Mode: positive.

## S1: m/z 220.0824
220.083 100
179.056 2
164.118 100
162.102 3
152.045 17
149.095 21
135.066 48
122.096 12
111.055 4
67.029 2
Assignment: Ion formula C9H10N5O2+; adduct and structure open. May be an in-source fragment. Eluted at 4.1 min.

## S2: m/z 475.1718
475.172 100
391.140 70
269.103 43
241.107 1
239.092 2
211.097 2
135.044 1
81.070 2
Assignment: No formula scored well. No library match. Eluted at 6.4 min.

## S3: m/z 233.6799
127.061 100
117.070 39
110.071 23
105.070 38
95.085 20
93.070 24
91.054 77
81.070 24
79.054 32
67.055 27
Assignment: No formula scored well. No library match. Eluted at 4.3 min.

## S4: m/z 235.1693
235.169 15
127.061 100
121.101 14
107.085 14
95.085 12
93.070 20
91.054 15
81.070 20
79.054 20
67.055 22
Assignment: Ion formula C15H23O2+; adduct and structure open. Estimated probability 0.99. Eluted at 5.0 min.
Peaks:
  m/z 235.169 C15H23O2+ precursor
  m/z 121.101 C9H13+ (loss of C6H10O2)
  m/z 107.085 C8H11+ (loss of C7H12O2)
  m/z 95.085 C7H11+ (loss of C8H12O2)
  m/z 93.070 C7H9+ (loss of C8H14O2)
  m/z 91.054 C7H7+ (loss of C8H16O2)
  m/z 81.070 C6H9+ (loss of C9H14O2)
  m/z 79.054 C6H7+ (loss of C9H16O2)
  m/z 67.055 C5H7+ (loss of C10H16O2)

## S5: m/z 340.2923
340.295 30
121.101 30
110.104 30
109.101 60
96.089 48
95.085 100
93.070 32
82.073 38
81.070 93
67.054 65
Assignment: A weak lead: MG 18:1, C21H40O4, [M+H-H2O]+. What was isolated is the M+1 isotope of that ion. Estimated probability 0.54. Eluted at 6.2 min.

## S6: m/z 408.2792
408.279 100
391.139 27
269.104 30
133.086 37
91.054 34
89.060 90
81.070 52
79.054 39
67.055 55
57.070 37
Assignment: Fragments with one fitting formula: 133.086 C6H13O3+, 91.054 C7H7+, 89.060 C4H9O2+, 81.070 C6H9+, 79.054 C6H7+, 67.055 C5H7+. Possible markers: 133.086 (polyethylene glycol unit), 91.054 (benzyl or tropylium), 89.060 (polyethylene glycol unit). No formula scored well. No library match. Eluted at 6.3 min.

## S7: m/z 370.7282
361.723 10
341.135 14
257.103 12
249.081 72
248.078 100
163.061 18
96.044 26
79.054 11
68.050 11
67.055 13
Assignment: Fragments with one fitting formula: 96.044 C5H6NO+, 79.054 C6H7+, 68.050 C4H6N+, 67.055 C5H7+. No formula scored well. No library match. Eluted at 4.8 min.

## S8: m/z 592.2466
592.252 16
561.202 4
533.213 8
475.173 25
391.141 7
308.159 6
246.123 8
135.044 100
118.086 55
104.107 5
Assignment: Fragments with one fitting formula: 118.086 C5H12NO2+. Formula candidates: C32H38N3O6S+ (82% of fragment height). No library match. Eluted at 4.2 min.

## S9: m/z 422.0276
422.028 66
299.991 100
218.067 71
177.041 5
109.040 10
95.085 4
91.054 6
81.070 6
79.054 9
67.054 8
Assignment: Fragments with one fitting formula: 109.040 C5H5N2O+, 91.054 C7H7+, 81.070 C6H9+, 79.054 C6H7+, 67.054 C5H7+. Formula candidates: C16H17BrN5O2S+ (96% of fragment height). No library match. Eluted at 5.6 min.

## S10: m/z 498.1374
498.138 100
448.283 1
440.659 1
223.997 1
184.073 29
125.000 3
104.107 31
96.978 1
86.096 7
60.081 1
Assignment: Fragments with one fitting formula: 104.107 C5H14NO+, 86.096 C5H12N+. Possible markers: 104.107 (choline). Formula candidates: C18H29NO13P+ (81% of fragment height); C23H25NNaO10+ (81% of fragment height). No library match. Eluted at 5.5 min.

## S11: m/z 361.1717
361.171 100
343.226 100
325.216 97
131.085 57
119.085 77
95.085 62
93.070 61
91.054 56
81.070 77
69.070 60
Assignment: Fragments with one fitting formula: 131.085 C10H11+, 119.085 C9H11+, 95.085 C7H11+, 93.070 C7H9+, 91.054 C7H7+, 81.070 C6H9+, 69.070 C5H9+. Possible markers: 91.054 (benzyl or tropylium). No formula scored well. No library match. Eluted at 4.6 min.

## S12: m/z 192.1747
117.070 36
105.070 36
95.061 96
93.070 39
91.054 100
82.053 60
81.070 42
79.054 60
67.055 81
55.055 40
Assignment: Best ion formula, uncertain: C13H22N+. Estimated probability 0.82. Eluted at 4.2 min.
Peaks:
  m/z 105.070 C8H9+ (loss of C5H13N)
  m/z 93.070 C7H9+ (loss of C6H13N)
  m/z 91.054 C7H7+ (loss of C6H15N)
  m/z 81.070 C6H9+ (loss of C7H13N)
  m/z 79.054 C6H7+ (loss of C7H15N)
  m/z 67.055 C5H7+ (loss of C8H15N)
  m/z 55.055 C4H7+ (loss of C9H15N)

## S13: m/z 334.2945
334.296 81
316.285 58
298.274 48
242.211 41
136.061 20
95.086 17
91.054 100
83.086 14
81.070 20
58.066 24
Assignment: Best ion formula, uncertain: C18H40NO4+. Estimated probability 0.66. Eluted at 4.4 min.
Peaks:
  m/z 334.296 C18H40NO4+ precursor
  m/z 298.274 C18H36NO2+ (loss of 2 H2O)
  m/z 95.086 C7H11+
  m/z 91.054 C7H7+
  m/z 83.086 C6H11+
  m/z 81.070 C6H9+
  m/z 58.066 C3H8N+

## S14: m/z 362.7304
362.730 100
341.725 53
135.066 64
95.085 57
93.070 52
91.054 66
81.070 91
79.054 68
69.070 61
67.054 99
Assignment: Fragments with one fitting formula: 135.066 C6H7N4+, 95.085 C7H11+, 93.070 C7H9+, 91.054 C7H7+, 81.070 C6H9+, 79.054 C6H7+, 69.070 C5H9+, 67.054 C5H7+. Possible markers: 91.054 (benzyl or tropylium). No formula scored well. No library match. Eluted at 5.5 min.

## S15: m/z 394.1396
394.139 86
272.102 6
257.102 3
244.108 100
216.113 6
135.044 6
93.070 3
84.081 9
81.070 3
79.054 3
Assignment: Best ion formula, uncertain: C21H20N3O5+. Estimated probability 0.55. Eluted at 4.0 min.
Peaks:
  m/z 394.139 C21H20N3O5+ precursor
  m/z 272.102 C14H14N3O3+ (loss of C7H6O2)
  m/z 244.108 C13H14N3O2+ (loss of C8H6O3)
  m/z 216.113 C12H14N3O+ (loss of C9H6O4)
  m/z 135.044 C8H7O2+
  m/z 84.081 C5H10N+

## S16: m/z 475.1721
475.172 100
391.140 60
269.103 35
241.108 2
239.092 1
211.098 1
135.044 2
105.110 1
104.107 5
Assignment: Fragments with one fitting formula: 104.107 C5H14NO+. No formula scored well. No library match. Eluted at 5.3 min.

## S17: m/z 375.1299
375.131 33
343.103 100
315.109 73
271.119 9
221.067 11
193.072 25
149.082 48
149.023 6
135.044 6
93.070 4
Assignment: Best ion formula, uncertain: C17H19N4O6+. Estimated probability 0.76. Eluted at 4.5 min.
Peaks:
  m/z 375.131 C17H19N4O6+ precursor
  m/z 343.103 C16H15N4O5+ (loss of CH4O)
  m/z 315.109 C15H15N4O4+ (loss of C2H4O2)
  m/z 271.119 C14H15N4O2+ (loss of C3H4O4)
  m/z 221.067 C9H9N4O3+ (loss of C8H10O3)
  m/z 193.072 C8H9N4O2+ (loss of C9H10O4)
  m/z 149.082 C7H9N4+
  m/z 149.023 C8H5O3+
  m/z 135.044 C8H7O2+
  m/z 93.070 C7H9+

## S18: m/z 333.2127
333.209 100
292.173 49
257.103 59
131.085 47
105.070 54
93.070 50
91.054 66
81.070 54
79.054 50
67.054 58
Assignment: Fragments with one fitting formula: 131.085 C10H11+, 105.070 C8H9+, 93.070 C7H9+, 91.054 C7H7+, 81.070 C6H9+, 79.054 C6H7+, 67.054 C5H7+. Possible markers: 91.054 (benzyl or tropylium). No formula scored well. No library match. Eluted at 5.6 min.

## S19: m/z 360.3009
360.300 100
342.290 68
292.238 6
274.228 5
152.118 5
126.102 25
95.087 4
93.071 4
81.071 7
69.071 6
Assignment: Best ion formula, uncertain: C22H38N3O+. Estimated probability 0.51. Eluted at 5.1 min.
Peaks:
  m/z 360.300 C22H38N3O+ precursor
  m/z 342.290 C22H36N3+ (loss of H2O)
  m/z 292.238 C17H30N3O+ (loss of C5H8)
  m/z 274.228 C17H28N3+ (loss of C5H10O)
  m/z 152.118 C8H14N3+
  m/z 126.102 C6H12N3+

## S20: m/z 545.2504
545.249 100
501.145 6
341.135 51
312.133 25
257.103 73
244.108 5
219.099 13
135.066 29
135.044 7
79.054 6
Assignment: Fragments with one fitting formula: 135.066 C6H7N4+, 79.054 C6H7+. Formula candidates: C29H33N6O5+ (80% of fragment height). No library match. Eluted at 4.7 min.

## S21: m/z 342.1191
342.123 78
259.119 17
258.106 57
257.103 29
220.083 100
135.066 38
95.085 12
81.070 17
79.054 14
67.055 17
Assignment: Fragments with one fitting formula: 135.066 C6H7N4+, 95.085 C7H11+, 81.070 C6H9+, 79.054 C6H7+, 67.055 C5H7+. No formula scored well. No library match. Eluted at 5.4 min.

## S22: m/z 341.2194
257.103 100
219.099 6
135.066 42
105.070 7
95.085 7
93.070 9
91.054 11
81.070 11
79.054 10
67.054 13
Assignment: Fragments with one fitting formula: 135.066 C6H7N4+, 105.070 C8H9+, 95.085 C7H11+, 93.070 C7H9+, 91.054 C7H7+, 81.070 C6H9+, 79.054 C6H7+, 67.054 C5H7+. No formula scored well. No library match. Eluted at 5.5 min.

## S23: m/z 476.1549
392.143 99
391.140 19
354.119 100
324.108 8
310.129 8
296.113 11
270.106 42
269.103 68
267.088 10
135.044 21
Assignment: No formula scored well. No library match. Eluted at 5.2 min.

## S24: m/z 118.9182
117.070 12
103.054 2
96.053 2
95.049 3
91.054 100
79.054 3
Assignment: No formula scored well. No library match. Eluted at 4.3 min.

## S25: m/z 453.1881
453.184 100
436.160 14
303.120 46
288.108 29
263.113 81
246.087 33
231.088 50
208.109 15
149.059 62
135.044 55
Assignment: Mass differences fit NH3 to 436.160. No formula scored well. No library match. Eluted at 4.0 min.

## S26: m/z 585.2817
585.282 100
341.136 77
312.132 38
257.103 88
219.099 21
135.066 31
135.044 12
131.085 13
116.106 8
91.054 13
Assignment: Best ion formula, uncertain: C34H42NaO7+. Another ion of the same compound would help confirm this. Estimated probability 0.68. Eluted at 5.2 min.
Peaks:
  m/z 585.282 C34H42NaO7+ precursor
  m/z 341.136 C18H22NaO5+
  m/z 312.132 C17H21NaO4+•
  m/z 219.099 C11H16NaO3+
  m/z 135.044 C8H7O2+
  m/z 131.085 C10H11+
  m/z 91.054 C7H7+

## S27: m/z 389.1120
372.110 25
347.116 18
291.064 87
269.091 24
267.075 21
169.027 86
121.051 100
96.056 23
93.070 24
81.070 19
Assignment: Best ion formula, uncertain: C17H18ClN6O3+. Estimated probability 0.53. Eluted at 3.8 min.
Peaks:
  m/z 372.110 C17H17ClN6O2+•
  m/z 291.064 C13H12ClN4O2+ (loss of C4H6N2O)
  m/z 267.075 C10H12ClN6O+ (loss of C7H6O2)
  m/z 121.051 C5H5N4+
  m/z 96.056 C4H6N3+
  m/z 93.070 C7H9+
  m/z 81.070 C6H9+

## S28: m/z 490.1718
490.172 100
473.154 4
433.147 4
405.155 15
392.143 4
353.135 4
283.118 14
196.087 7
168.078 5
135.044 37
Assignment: No formula scored well. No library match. Eluted at 3.9 min.

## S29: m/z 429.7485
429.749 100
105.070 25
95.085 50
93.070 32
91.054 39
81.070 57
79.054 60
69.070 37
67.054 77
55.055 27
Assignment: Fragments with one fitting formula: 105.070 C8H9+, 95.085 C7H11+, 93.070 C7H9+, 91.054 C7H7+, 81.070 C6H9+, 79.054 C6H7+, 69.070 C5H9+, 67.054 C5H7+. Possible markers: 91.054 (benzyl or tropylium). No formula scored well. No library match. Eluted at 6.1 min.

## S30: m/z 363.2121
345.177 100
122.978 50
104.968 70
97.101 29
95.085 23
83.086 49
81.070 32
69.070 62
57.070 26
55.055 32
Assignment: Fragments with one fitting formula: 97.101 C7H13+, 95.085 C7H11+, 83.086 C6H11+, 81.070 C6H9+, 69.070 C5H9+. No formula scored well. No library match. Eluted at 4.8 min.

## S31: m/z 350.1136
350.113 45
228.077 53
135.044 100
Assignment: Best ion formula, uncertain: C19H16N3O4+. Estimated probability 0.74. Eluted at 3.8 min.
Peaks:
  m/z 350.113 C19H16N3O4+ precursor
  m/z 228.077 C12H10N3O2+ (loss of C7H6O2)
  m/z 135.044 C8H7O2+

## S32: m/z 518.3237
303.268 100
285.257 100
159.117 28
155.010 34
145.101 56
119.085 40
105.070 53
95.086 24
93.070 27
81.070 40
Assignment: Ion C26H49NO7P+, likely [M+H]+ of C26H48NO7P; structure open. Likely class: Glycerophospholipids. A better scan would help confirm this. Estimated probability 0.80. Eluted at 5.6 min.
Peaks:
  m/z 303.268 C21H35O+
  m/z 285.257 C21H33+
  m/z 159.117 C12H15+
  m/z 155.010 C3H8O5P+
  m/z 145.101 C11H13+
  m/z 119.085 C9H11+
  m/z 105.070 C8H9+
  m/z 95.086 C7H11+
  m/z 93.070 C7H9+
  m/z 81.070 C6H9+

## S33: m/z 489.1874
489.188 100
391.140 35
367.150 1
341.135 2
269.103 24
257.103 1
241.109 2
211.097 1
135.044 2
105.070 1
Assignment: No formula scored well. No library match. Eluted at 5.6 min.

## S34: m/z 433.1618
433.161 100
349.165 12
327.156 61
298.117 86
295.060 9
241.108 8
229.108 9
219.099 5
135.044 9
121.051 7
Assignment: [M+H]+ of C22H20N6O4; best candidate, uncertain: nerigliatin, Cc1cnc(NC(=O)c2cc(Oc3cnc(C(=O)N(C)C)nc3)c3cc(C)oc3c2)cn1. Estimated probability 0.56. Eluted at 3.9 min.
Peaks:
  m/z 433.161 C22H21N6O4+ precursor
  m/z 349.165 C20H21N4O2+ (loss of C2N2O2)
  m/z 298.117 C14H14N6O2+•
  m/z 241.108 C13H13N4O+ (loss of C9H8N2O3)
  m/z 229.108 C12H13N4O+
  m/z 219.099 C9H11N6O+
  m/z 135.044 C8H7O2+
  m/z 121.051 C5H5N4+
Ranked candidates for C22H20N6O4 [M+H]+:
  nerigliatin, Cc1cnc(NC(=O)c2cc(Oc3cnc(C(=O)N(C)C)nc3)c3cc(C)oc3c2)cn1 56%
  other 44%

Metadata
Source given for the study: environmental samples
Acquired on: Q Exactive
Study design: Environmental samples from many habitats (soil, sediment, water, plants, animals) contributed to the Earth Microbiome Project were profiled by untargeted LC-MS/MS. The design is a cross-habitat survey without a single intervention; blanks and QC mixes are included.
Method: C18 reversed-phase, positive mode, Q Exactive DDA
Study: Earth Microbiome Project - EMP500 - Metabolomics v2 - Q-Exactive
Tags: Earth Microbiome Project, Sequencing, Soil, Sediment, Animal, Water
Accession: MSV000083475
